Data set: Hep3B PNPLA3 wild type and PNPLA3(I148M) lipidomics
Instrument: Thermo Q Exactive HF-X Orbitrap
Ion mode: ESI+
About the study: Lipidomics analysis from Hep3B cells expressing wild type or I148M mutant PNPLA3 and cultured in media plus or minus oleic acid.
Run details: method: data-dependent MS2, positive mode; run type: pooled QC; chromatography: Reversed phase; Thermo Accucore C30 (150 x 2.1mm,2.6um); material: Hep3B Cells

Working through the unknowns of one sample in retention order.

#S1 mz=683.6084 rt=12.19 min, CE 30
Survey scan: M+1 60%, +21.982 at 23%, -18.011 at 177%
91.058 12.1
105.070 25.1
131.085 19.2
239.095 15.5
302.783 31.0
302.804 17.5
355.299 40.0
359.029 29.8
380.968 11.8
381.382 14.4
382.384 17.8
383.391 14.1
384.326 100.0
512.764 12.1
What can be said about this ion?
Not annotated.

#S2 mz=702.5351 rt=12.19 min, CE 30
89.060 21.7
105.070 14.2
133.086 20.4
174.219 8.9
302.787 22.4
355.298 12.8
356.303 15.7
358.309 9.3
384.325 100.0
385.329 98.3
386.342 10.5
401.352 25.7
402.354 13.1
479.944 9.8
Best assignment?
No annotation. The spectrum may be mixed.

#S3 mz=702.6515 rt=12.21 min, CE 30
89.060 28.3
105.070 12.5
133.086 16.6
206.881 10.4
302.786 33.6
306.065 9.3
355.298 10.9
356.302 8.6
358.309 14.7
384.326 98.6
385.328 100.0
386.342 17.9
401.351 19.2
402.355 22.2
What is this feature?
Not annotated. The spectrum may be mixed.

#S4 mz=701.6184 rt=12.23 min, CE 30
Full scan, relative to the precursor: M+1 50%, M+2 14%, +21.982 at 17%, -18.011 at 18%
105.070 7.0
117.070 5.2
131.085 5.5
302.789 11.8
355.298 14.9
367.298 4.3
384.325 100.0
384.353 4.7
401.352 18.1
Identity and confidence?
Best ion formula, uncertain: C44H81N2O4+. Confidence 0.67.
Assigned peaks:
- 105.070 = C8H9+
- 117.070 = C9H9+
- 131.085 = C10H11+
Ranked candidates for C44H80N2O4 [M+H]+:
- CCCCCCC(O)CCCCCCCCCCC(=O)NCc1cccc(CNC(=O)CCCCCCCCCCC(O)CCCCCC)c1 49%
- something else 51%

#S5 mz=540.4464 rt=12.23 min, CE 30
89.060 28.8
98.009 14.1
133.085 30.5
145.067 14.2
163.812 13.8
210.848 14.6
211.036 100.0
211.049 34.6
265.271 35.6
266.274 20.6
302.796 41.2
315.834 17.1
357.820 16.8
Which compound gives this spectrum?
Best ion formula, uncertain: C28H62NO8+. The call may need more than this one scan. Much of the strong signal is not assigned to this ion. The spectrum may be mixed.

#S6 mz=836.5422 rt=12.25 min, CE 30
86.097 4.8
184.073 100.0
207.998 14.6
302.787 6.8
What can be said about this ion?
Ion C46H79NO10P+, likely [M+H]+ of C46H78NO10P; structure open. Class: Glycerophospholipids. Confidence 0.85. The spectrum may be mixed.
Assigned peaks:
- 86.097 = C5H12N+
- 184.073 = C5H15NO4P+

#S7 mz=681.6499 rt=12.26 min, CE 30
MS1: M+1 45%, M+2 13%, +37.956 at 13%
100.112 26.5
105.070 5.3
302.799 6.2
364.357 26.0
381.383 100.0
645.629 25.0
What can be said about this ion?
The ion is C42H85N2O4+.

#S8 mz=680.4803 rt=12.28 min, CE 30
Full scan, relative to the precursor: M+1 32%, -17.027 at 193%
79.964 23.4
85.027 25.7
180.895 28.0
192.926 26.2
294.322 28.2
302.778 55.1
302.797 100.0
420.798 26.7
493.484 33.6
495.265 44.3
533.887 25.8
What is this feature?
Best ion formula, uncertain: C42H67NO4P+. Another ion of the same compound would help confirm this. Much of the strong signal is not assigned to this ion.
